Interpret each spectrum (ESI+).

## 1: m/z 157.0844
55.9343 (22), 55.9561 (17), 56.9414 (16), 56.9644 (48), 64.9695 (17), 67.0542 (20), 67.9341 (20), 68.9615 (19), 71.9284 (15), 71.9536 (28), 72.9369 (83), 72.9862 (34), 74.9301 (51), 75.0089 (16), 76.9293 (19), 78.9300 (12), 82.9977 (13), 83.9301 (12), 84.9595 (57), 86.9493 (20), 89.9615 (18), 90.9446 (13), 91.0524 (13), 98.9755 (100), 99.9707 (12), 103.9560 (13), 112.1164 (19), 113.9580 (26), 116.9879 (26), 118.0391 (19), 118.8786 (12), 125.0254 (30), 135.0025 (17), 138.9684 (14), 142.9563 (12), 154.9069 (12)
No confident formula. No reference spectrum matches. Elutes at 5.9 min.

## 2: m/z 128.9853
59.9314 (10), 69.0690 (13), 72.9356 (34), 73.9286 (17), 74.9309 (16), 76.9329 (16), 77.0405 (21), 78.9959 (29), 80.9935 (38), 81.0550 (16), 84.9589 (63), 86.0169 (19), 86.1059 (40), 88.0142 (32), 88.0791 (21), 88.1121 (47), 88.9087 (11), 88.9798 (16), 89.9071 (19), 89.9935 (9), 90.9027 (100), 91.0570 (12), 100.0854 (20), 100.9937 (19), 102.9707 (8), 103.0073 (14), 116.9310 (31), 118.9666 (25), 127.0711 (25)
No confident formula. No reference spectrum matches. Elutes at 5.9 min.

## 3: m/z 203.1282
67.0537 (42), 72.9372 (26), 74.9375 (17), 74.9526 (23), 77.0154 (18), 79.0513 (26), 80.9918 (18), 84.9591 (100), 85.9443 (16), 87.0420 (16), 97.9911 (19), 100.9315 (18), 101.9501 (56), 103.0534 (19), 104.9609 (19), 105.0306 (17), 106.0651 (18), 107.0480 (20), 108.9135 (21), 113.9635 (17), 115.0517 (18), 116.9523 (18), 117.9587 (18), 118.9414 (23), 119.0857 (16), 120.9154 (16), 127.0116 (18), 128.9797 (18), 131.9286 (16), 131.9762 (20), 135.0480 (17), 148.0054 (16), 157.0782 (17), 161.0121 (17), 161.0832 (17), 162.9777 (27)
No confident formula. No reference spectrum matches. Elutes at 6.0 min.

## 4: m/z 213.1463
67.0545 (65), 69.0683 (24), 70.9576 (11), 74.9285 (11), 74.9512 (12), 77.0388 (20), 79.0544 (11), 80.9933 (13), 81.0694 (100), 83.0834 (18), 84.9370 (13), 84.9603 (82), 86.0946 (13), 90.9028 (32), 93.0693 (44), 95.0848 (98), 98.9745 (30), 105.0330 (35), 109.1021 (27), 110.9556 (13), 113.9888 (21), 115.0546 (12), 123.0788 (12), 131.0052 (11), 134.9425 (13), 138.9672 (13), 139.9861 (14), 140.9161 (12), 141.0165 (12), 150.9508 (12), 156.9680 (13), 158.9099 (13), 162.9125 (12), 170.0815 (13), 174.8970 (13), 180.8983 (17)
No confident formula. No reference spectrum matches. Elutes at 6.1 min.

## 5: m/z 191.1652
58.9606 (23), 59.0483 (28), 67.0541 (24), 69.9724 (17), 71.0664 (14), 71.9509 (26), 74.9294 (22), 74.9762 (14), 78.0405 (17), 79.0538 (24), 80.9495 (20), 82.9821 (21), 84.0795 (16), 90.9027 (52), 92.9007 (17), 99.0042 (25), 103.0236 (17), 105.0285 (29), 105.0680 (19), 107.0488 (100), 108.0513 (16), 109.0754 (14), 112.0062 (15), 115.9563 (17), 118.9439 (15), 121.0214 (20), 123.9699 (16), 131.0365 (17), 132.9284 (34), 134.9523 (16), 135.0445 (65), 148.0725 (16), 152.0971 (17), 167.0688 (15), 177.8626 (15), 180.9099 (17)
No confident formula. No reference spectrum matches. Elutes at 6.2 min.

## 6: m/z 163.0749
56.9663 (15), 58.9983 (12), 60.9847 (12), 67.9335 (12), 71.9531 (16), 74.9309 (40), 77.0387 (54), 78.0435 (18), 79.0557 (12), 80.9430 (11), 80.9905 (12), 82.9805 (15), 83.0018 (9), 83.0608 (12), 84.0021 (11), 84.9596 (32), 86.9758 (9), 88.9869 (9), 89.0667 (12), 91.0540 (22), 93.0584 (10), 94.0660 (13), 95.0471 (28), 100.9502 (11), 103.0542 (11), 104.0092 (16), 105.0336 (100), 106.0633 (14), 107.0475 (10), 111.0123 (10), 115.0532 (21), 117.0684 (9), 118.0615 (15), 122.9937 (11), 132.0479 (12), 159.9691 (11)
C10H11O2+; most likely C10H10O2 as [M+H]+. No structure assigned. Some main peaks are unassigned, so the spectrum may be mixed. Elutes at 6.3 min.

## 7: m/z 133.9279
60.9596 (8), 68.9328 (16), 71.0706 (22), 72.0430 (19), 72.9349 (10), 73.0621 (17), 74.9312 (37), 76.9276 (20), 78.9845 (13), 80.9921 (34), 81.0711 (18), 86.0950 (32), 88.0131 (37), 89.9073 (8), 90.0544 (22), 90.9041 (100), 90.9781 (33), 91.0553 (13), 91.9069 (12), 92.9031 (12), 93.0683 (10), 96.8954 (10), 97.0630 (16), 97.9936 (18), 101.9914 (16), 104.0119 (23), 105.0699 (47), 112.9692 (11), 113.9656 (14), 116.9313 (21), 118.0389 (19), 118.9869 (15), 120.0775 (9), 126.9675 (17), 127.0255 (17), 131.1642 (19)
No confident formula. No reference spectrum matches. Elutes at 6.3 min.

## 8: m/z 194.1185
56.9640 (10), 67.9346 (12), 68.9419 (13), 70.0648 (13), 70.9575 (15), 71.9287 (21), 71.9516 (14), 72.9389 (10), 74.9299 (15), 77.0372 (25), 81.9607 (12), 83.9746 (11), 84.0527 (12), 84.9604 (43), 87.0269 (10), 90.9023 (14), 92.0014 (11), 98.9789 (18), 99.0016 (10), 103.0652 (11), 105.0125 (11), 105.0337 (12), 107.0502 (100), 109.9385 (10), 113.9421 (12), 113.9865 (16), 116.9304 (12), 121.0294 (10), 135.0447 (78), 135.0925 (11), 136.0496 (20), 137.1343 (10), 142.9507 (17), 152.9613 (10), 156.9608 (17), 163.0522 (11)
C11H16NO2+; most likely C11H15NO2 as [M+H]+. No structure assigned. Some main peaks are unassigned, so the spectrum may be mixed. Elutes at 6.4 min.

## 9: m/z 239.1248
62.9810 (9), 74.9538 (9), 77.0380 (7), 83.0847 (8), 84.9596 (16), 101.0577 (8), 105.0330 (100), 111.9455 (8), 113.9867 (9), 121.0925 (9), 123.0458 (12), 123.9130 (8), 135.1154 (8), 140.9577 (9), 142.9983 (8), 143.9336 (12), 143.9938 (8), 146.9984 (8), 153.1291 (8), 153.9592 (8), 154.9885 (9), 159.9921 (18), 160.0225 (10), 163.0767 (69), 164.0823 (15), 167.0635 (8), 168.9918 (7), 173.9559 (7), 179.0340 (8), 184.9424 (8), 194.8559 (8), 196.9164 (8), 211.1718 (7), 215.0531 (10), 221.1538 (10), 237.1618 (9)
No confident formula. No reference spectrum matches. Elutes at 6.4 min.

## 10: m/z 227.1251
56.9644 (13), 67.0538 (100, C5H7+), 69.0696 (38, C5H9+), 74.9322 (16), 74.9516 (14), 79.0544 (37, C6H7+), 81.0700 (44, C6H9+), 83.0503 (14), 83.0859 (16, C6H11+), 84.9615 (18), 90.9039 (14), 91.0543 (10, C7H7+), 93.0690 (13, C7H9+), 95.0420 (10), 95.0856 (89, C7H11+), 97.9910 (11), 105.0696 (27, C8H9+), 111.1033 (14), 113.0367 (10), 115.0015 (11), 115.9620 (10), 116.0012 (10), 116.9720 (13), 118.9398 (15), 121.0645 (13, C8H9O+), 124.9270 (12), 126.0080 (10), 127.0536 (33), 130.8909 (10), 131.0017 (15), 133.1014 (20, C10H13+), 135.0827 (14), 145.9279 (10), 151.0538 (13), 151.9335 (12), 155.0599 (22)
Best ion formula, uncertain: C10H20NaO4+. This spectrum alone may not be enough to confirm it. (p = 0.61). Elutes at 6.5 min.

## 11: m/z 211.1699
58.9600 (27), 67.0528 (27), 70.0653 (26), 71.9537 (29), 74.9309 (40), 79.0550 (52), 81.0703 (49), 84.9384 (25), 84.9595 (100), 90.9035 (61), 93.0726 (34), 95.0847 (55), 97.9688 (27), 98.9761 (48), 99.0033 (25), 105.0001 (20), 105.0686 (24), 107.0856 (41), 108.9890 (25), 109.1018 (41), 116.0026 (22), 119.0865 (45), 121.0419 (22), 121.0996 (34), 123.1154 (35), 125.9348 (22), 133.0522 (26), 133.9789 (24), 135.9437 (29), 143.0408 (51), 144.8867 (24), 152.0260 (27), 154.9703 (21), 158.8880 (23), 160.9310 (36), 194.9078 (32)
No confident formula. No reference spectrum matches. Elutes at 6.5 min.

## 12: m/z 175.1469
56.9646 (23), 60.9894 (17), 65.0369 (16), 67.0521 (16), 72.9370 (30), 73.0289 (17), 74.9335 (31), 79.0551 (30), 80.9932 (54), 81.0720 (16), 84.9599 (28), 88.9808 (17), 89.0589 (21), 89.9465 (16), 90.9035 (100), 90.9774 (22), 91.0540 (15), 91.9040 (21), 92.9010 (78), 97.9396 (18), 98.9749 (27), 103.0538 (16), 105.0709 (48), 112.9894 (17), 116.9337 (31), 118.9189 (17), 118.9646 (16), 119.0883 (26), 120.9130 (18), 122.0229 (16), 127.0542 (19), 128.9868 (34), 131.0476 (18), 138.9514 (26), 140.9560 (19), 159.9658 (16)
Best ion formula, uncertain: C13H19+. A better scan would help confirm this. Some main peaks are unassigned, so the spectrum may be mixed. Elutes at 6.6 min.

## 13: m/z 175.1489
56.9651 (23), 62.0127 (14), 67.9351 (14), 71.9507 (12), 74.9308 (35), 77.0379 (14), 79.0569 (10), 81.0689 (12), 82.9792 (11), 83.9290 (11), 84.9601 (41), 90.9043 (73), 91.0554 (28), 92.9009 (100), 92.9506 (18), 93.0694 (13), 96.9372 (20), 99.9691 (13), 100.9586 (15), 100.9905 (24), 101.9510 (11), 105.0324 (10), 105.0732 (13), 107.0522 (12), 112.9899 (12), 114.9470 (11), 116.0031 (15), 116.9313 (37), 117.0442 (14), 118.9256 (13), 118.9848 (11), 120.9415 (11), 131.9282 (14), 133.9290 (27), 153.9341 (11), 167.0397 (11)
Best ion formula, uncertain: C13H19+. A better scan would help confirm this. Some main peaks are unassigned, so the spectrum may be mixed. Elutes at 6.6 min.

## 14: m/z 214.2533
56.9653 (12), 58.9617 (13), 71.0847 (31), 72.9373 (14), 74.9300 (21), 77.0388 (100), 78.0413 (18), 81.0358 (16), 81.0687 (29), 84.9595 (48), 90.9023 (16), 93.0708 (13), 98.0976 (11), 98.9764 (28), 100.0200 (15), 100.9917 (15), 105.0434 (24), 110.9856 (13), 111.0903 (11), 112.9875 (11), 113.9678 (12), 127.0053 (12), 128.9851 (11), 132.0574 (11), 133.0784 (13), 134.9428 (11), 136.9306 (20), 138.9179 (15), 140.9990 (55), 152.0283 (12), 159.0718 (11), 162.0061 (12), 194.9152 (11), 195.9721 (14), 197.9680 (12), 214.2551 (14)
Best ion formula, uncertain: C14H32N+. Some main peaks are unassigned, so the spectrum may be mixed. Elutes at 6.8 min.

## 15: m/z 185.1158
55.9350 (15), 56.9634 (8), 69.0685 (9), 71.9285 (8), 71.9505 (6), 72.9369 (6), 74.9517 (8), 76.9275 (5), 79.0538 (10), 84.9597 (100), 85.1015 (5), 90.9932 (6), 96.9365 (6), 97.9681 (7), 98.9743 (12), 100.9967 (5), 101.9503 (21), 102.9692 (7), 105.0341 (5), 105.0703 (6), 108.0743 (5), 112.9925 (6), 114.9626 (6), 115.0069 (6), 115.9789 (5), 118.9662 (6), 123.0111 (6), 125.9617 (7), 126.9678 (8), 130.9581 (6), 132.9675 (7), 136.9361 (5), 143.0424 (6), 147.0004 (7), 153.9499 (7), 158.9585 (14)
No confident formula. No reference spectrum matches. Elutes at 6.9 min.

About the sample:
Run type: blank
Dataset: 20200311 Pseudomonas psychrophila sp JB418 MS2
Tags: Pseudomonas psychrophila
Accession: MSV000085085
